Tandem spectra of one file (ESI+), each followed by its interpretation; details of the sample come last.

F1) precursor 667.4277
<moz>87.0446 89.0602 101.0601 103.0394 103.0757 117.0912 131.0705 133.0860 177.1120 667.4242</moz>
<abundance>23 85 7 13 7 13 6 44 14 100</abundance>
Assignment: By mass alone: 131.0705 C6H11O3+, 117.0912 C6H13O2+, 103.0757 C5H11O2+, 103.0394 C4H7O3+, 101.0601 C5H9O2+, 89.0602 C4H9O2+, 87.0446 C4H7O2+. Ranked ion formulas (unconfirmed): C34H59N4O9+ 0.15. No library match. Elutes at 4.1 min.

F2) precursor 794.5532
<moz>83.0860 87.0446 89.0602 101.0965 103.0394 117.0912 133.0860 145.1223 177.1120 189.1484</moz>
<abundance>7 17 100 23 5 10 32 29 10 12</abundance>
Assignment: By mass alone: 145.1223 C8H17O2+, 117.0912 C6H13O2+, 101.0965 C6H13O+, 89.0602 C4H9O2+, 87.0446 C4H7O2+, 83.0860 C6H11+. Formula: undetermined. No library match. Elutes at 4.1 min.

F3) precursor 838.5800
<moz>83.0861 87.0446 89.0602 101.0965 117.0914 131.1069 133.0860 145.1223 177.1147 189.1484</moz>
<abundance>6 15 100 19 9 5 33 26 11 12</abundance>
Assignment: By mass alone: 145.1223 C8H17O2+, 131.1069 C7H15O2+, 117.0914 C6H13O2+, 101.0965 C6H13O+, 89.0602 C4H9O2+, 87.0446 C4H7O2+, 83.0861 C6H11+. Formula: undetermined. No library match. Elutes at 4.2 min.

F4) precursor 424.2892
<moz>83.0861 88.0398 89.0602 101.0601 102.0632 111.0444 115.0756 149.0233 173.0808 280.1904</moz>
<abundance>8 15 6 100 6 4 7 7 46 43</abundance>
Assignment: Tentative composition C20H42NO8+. Elutes at 4.2 min.
Peak assignments: 83.0861 C6H11+; 89.0602 C4H9O2+; 101.0601 C5H9O2+; 115.0756 C6H11O2+; 149.0233 C8H5O3+; 173.0808 C8H13O4+

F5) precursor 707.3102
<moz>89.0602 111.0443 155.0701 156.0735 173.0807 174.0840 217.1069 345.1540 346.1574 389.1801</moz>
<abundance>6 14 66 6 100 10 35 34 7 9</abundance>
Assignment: Ion C32H51O17+, likely [M+H]+ of C32H50O17; structure open. Class: Carboxylic acids and derivatives. This ion alone may not settle the call. Elutes at 4.3 min.
Peak assignments: 89.0602 C4H9O2+; 111.0443 C6H7O2+; 155.0701 C8H11O3+; 173.0807 C8H13O4+; 217.1069 C10H17O5+; 345.1540 C16H25O8+

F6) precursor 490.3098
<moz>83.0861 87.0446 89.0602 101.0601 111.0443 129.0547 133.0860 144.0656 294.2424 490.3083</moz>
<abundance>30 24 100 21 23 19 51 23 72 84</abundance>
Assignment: By mass alone: 144.0656 C6H10NO3+, 129.0547 C6H9O3+, 111.0443 C6H7O2+, 101.0601 C5H9O2+, 89.0602 C4H9O2+, 87.0446 C4H7O2+, 83.0861 C6H11+. Formula: undetermined. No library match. Elutes at 4.3 min.

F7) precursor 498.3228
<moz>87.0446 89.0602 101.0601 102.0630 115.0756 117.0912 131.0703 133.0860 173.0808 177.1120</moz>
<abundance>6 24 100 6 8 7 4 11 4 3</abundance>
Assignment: By mass alone: 117.0912 C6H13O2+, 115.0756 C6H11O2+, 101.0601 C5H9O2+, 89.0602 C4H9O2+, 87.0446 C4H7O2+. Formula: undetermined. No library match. Elutes at 4.4 min.

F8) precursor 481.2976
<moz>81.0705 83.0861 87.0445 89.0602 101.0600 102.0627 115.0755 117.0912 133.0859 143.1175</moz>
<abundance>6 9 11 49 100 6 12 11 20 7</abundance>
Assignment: By mass alone: 117.0912 C6H13O2+, 115.0755 C6H11O2+, 101.0600 C5H9O2+, 89.0602 C4H9O2+, 87.0445 C4H7O2+, 83.0861 C6H11+, 81.0705 C6H9+. Formula: undetermined. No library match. Elutes at 4.4 min.

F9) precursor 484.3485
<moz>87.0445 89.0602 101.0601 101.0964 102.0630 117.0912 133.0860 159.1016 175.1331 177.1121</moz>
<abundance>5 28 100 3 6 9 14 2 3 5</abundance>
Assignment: Ion C23H50NO9+, likely [M+NH4]+ of C23H46O9; structure open. Elutes at 4.5 min.
Peak assignments: 87.0445 C4H7O2+; 89.0602 C4H9O2+; 101.0601 C5H9O2+; 117.0912 C6H13O2+

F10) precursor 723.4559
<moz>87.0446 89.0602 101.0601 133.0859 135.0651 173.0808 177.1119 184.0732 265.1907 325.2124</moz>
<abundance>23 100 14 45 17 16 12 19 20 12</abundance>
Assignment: By mass alone: 101.0601 C5H9O2+, 89.0602 C4H9O2+, 87.0446 C4H7O2+. Formula: undetermined. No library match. Elutes at 4.5 min.

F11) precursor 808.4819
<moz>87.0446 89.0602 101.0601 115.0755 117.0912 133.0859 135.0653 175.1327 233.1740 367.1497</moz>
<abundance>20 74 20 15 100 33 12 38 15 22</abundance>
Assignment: By mass alone: 117.0912 C6H13O2+, 115.0755 C6H11O2+, 101.0601 C5H9O2+, 89.0602 C4H9O2+, 87.0446 C4H7O2+. Formula: undetermined. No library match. Elutes at 4.6 min.

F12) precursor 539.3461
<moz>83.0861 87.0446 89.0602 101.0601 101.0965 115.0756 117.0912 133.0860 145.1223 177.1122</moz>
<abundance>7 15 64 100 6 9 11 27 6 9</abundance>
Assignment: By mass alone: 145.1223 C8H17O2+, 117.0912 C6H13O2+, 115.0756 C6H11O2+, 101.0965 C6H13O+, 101.0601 C5H9O2+, 89.0602 C4H9O2+, 87.0446 C4H7O2+, 83.0861 C6H11+. Formula: undetermined. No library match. Elutes at 4.7 min.

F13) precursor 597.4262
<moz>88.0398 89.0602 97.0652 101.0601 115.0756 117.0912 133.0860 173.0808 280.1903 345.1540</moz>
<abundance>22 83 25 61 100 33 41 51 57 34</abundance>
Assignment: By mass alone: 117.0912 C6H13O2+, 115.0756 C6H11O2+, 101.0601 C5H9O2+, 97.0652 C6H9O+, 89.0602 C4H9O2+, 88.0398 C3H6NO2+. Formula: undetermined. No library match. Elutes at 4.7 min.

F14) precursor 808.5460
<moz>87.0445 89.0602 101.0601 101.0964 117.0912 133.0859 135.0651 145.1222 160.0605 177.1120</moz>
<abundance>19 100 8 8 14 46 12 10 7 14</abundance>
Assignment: By mass alone: 145.1222 C8H17O2+, 117.0912 C6H13O2+, 101.0964 C6H13O+, 101.0601 C5H9O2+, 89.0602 C4H9O2+, 87.0445 C4H7O2+. Formula: undetermined. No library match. Elutes at 4.7 min.

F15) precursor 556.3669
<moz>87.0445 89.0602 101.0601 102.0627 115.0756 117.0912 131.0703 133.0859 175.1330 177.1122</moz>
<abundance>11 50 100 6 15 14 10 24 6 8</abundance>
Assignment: Ranked ion formulas (unconfirmed): C30H54NO6S+ 0.62. The first would be C30H53NO6S as [M+H]+. Under C30H54NO6S+: fragment formulas: 175.1330 C9H19O3+, 131.0703 C6H11O3+, 117.0912 C6H13O2+, 115.0756 C6H11O2+, 101.0601 C5H9O2+, 87.0445 C4H7O2+. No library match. Elutes at 4.8 min.

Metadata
Organism: Homo sapiens
Acquired on: Q Exactive
Preparation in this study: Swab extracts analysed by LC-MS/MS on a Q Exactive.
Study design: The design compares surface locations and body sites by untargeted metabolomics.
Material: skin swab
Area: left
Dataset: MS Human habitat Group 3
MassIVE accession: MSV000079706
